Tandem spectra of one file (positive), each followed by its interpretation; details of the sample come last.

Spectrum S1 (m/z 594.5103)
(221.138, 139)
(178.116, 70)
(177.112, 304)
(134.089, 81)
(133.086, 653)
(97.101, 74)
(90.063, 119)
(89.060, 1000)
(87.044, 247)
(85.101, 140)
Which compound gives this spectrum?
Ion C36H68NO5+, likely [M+NH4]+ of C36H64O5; structure open. A better scan would help confirm this. Observed at 6.6 min. Energy setting: 35.

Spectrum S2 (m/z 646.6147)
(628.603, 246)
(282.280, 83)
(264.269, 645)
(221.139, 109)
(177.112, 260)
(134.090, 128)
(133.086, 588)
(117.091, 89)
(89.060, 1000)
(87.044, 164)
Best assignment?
Low-mass fragments fit 117.091 C6H13O2+, 89.060 C4H9O2+, 87.044 C4H7O2+. Commonly read as 89.060 (polyethylene glycol unit), though other structures fit. No confident formula. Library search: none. The spectrum may be mixed. Observed at 6.7 min. Energy setting: 35.

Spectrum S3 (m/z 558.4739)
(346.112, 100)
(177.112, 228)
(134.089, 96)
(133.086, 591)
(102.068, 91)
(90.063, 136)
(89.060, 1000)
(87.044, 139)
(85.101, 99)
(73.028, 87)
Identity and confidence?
Low-mass fragments fit 89.060 C4H9O2+, 87.044 C4H7O2+, 85.101 C6H13+. Commonly read as 89.060 (polyethylene glycol unit), though other structures fit. No confident formula. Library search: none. The spectrum may be mixed. Observed at 6.7 min. Energy setting: 35.

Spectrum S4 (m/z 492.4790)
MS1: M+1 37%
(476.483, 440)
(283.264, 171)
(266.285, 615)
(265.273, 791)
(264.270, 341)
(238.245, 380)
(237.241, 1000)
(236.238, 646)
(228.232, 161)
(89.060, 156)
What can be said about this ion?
The ion is C32H62NO2+. Another ion of the same compound would help confirm this. Much of the strong signal is not assigned to this ion. Observed at 6.8 min. Energy setting: 35.

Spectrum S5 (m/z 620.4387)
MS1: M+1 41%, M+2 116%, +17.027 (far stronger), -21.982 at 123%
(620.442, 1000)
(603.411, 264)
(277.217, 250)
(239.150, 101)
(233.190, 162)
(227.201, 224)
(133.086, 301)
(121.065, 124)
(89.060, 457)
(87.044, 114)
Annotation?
Precursor loses NH3 to 603.411. Low-mass fragments fit 121.065 C8H9O+, 89.060 C4H9O2+, 87.044 C4H7O2+. Commonly read as 89.060 (polyethylene glycol unit), though other structures fit. No confident formula. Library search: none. Observed at 6.7 min. Energy setting: 35.

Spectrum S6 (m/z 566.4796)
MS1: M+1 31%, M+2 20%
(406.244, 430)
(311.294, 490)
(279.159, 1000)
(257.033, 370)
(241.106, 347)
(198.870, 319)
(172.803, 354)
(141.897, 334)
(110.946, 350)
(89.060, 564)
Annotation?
Ion formula probably C34H64NO5+. A better scan would help confirm this. Observed at 6.7 min. Energy setting: 35.

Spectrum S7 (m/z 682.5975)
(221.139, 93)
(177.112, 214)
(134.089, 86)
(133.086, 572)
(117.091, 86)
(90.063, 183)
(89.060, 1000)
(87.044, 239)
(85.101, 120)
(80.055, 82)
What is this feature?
Ion formula probably C41H80NO6+. The spectrum may be mixed. Observed at 6.7 min. Energy setting: 35.

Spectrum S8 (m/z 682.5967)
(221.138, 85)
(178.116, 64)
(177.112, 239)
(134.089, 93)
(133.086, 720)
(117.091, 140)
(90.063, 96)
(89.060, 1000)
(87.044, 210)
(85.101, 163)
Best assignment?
Fragment formulas: 117.091 C6H13O2+, 87.044 C4H7O2+, 85.101 C6H13+. Ion formula probably C41H80NO6+. The spectrum may be mixed. Observed at 6.8 min. Energy setting: 35.

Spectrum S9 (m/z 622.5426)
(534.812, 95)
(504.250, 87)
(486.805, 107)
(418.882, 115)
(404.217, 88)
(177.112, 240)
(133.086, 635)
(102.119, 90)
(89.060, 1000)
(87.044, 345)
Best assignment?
Low-mass fragments fit 89.060 C4H9O2+, 87.044 C4H7O2+. Commonly read as 89.060 (polyethylene glycol unit), though other structures fit. No confident formula. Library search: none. The spectrum may be mixed. Observed at 6.7 min. Energy setting: 35.

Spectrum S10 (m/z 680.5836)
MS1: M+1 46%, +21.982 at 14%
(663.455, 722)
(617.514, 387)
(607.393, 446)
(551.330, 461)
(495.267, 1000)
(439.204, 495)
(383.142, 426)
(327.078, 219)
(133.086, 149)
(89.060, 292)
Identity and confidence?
Ion formula probably C41H78NO6+. Much of the strong signal is not assigned to this ion. Observed at 6.7 min. Energy setting: 35.

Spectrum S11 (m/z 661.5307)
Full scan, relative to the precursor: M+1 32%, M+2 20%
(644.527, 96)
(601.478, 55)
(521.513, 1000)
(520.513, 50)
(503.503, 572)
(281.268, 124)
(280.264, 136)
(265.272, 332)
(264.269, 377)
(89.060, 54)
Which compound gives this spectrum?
The ion is C36H74N2O6P+. A better scan would help confirm this. Observed at 6.7 min. Energy setting: 35.

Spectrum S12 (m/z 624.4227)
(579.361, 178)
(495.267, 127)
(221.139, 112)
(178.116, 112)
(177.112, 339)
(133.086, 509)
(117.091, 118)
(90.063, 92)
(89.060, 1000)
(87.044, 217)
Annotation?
Low-mass fragments fit 117.091 C6H13O2+, 89.060 C4H9O2+, 87.044 C4H7O2+. Commonly read as 89.060 (polyethylene glycol unit), though other structures fit. No confident formula. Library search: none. Observed at 6.8 min. Energy setting: 35.

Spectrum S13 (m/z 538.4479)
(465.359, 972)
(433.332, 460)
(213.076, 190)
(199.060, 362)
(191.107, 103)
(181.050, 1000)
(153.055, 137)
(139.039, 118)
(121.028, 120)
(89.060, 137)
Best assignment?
Assigned ions: 465.359 C28H49O5+, 181.050 C9H9O4+. Ion formula probably C32H60NO5+. The spectrum may be mixed. Observed at 6.7 min. Energy setting: 35.

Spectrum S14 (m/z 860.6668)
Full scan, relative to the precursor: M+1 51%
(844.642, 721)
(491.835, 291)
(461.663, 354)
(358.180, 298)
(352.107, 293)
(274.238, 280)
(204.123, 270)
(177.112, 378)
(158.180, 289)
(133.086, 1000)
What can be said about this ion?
Ion formula probably C44H94NO14+. A better scan would help confirm this. Observed at 6.6 min. Energy setting: 35.

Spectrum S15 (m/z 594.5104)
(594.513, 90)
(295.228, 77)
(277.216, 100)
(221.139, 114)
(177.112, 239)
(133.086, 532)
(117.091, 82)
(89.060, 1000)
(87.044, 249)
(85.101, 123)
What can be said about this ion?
Assigned ions: 295.228 C18H31O3+, 277.216 C18H29O2+, 117.091 C6H13O2+, 87.044 C4H7O2+, 85.101 C6H13+. Ion C36H68NO5+, likely [M+NH4]+ of C36H64O5; structure open. The spectrum may be mixed. Observed at 6.7 min. Energy setting: 35.
Possible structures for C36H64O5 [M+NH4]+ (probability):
CCCCCCCCC=CCCCCCCCC(=O)OC(C=CC(=O)CCCCCCCCC(=O)O)CCCCC (in silico) 0.08
13-[(Z)-octadec-9-enoyl]oxy-12-oxooctadec-9-enoic acid, CCCCCCCCC=CCCCCCCCC(=O)OC(CCCCC)C(=O)CC=CCCCCCCCC(=O)O 0.04
not listed 0.88

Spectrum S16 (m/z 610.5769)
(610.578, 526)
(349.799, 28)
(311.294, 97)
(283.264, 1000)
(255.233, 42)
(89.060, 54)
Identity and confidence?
Low-mass fragments fit 89.060 C4H9O2+. No confident formula. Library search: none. Observed at 6.7 min. Energy setting: 35.

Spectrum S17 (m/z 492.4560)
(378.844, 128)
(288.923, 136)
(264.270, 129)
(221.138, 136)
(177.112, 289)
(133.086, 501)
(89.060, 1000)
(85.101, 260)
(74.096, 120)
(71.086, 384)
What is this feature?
Low-mass fragments fit 89.060 C4H9O2+, 85.101 C6H13+, 71.086 C5H11+. Commonly read as 89.060 (polyethylene glycol unit), though other structures fit. No confident formula. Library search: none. The spectrum may be mixed. Observed at 6.6 min. Energy setting: 35.

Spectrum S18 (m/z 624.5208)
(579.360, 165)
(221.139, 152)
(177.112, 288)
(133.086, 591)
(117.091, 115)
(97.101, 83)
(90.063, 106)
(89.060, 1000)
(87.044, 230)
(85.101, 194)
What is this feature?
Ion C37H70NO6+, likely [M+NH4]+ of C37H66O6; structure open. The spectrum may be mixed. Observed at 6.7 min. Energy setting: 35.

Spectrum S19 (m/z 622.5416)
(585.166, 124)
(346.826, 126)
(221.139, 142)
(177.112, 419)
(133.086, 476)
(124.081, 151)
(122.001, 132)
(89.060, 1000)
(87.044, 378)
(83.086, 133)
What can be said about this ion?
Low-mass fragments fit 89.060 C4H9O2+, 87.044 C4H7O2+, 83.086 C6H11+. Commonly read as 89.060 (polyethylene glycol unit), though other structures fit. No confident formula. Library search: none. Observed at 6.6 min. Energy setting: 35.

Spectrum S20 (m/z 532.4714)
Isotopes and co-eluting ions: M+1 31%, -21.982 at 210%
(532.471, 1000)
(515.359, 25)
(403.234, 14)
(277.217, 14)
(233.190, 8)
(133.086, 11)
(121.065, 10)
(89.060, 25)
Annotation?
The ion is C32H63NNaO3+. Likely class: Sphingolipids. Another ion of the same compound would help confirm this. Observed at 6.7 min. Energy setting: 35.

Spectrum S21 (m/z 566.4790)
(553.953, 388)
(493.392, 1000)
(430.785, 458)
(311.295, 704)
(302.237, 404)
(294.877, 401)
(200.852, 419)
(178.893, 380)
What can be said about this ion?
Ion formula probably C34H64NO5+. A better scan would help confirm this. Much of the strong signal is not assigned to this ion. Observed at 6.6 min. Energy setting: 35.

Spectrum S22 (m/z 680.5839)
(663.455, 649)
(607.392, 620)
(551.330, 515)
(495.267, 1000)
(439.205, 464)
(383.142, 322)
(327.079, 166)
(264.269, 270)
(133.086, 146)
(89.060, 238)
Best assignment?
Ion formula probably C41H78NO6+. Much of the strong signal is not assigned to this ion. The spectrum may be mixed. Observed at 6.6 min. Energy setting: 35.

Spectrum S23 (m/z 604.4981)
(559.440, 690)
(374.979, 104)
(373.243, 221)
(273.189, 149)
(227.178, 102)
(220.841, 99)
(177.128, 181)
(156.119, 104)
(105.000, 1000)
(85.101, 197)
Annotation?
Precursor loses C2H7N to 559.440. Low-mass fragments fit 85.101 C6H13+. No confident formula. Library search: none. Observed at 6.8 min. Energy setting: 35.

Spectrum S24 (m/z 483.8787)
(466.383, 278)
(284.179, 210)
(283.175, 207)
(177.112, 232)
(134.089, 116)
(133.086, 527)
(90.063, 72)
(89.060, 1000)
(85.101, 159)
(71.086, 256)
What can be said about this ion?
Low-mass fragments fit 89.060 C4H9O2+, 85.101 C6H13+, 71.086 C5H11+. Commonly read as 89.060 (polyethylene glycol unit), though other structures fit. No confident formula. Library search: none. The spectrum may be mixed. Observed at 6.7 min. Energy setting: 35.

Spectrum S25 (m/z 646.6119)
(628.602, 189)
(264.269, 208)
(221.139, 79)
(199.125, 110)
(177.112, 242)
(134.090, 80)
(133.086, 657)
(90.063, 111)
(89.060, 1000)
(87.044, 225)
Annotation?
Precursor loses H2O to 628.602. Low-mass fragments fit 89.060 C4H9O2+, 87.044 C4H7O2+. Commonly read as 89.060 (polyethylene glycol unit), though other structures fit. No confident formula. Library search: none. Observed at 6.7 min. Energy setting: 35.

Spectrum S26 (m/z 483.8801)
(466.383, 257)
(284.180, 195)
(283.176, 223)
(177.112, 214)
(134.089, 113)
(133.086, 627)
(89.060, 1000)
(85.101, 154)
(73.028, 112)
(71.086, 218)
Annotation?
Low-mass fragments fit 89.060 C4H9O2+, 85.101 C6H13+, 71.086 C5H11+. Commonly read as 89.060 (polyethylene glycol unit), though other structures fit. No confident formula. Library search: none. The spectrum may be mixed. Observed at 6.7 min. Energy setting: 35.

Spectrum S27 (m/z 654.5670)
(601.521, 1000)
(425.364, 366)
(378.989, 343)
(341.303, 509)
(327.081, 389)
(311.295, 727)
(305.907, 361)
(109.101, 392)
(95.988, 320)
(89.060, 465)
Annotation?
Ion formula probably C39H76NO6+. Observed at 6.6 min. Energy setting: 35.

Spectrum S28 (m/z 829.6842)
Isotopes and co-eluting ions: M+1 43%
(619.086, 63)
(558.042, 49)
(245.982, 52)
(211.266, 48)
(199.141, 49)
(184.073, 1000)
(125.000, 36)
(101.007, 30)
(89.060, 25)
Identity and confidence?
Ion formula probably C47H94N2O7P+. A better scan would help confirm this. Observed at 6.7 min. Energy setting: 35.

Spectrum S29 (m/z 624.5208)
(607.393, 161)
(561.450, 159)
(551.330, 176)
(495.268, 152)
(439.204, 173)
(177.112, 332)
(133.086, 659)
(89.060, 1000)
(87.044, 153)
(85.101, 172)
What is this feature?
Ion formula probably C37H70NO6+. The spectrum may be mixed. Observed at 6.6 min. Energy setting: 35.

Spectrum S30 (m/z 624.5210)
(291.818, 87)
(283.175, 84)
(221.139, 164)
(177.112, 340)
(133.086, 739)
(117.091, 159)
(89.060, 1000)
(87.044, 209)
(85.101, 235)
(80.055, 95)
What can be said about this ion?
Ion C37H70NO6+, likely [M+NH4]+ of C37H66O6; structure open. The spectrum may be mixed. Observed at 6.7 min. Energy setting: 35.

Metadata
Species: Homo sapiens
Instrument: Obitrap ID-X Tribrid
Material: tibial bone
Time: 2-10 days (fresh, pre-placement)
Clinical group: deceased body donor
Decomposition stage: Fresh
Method: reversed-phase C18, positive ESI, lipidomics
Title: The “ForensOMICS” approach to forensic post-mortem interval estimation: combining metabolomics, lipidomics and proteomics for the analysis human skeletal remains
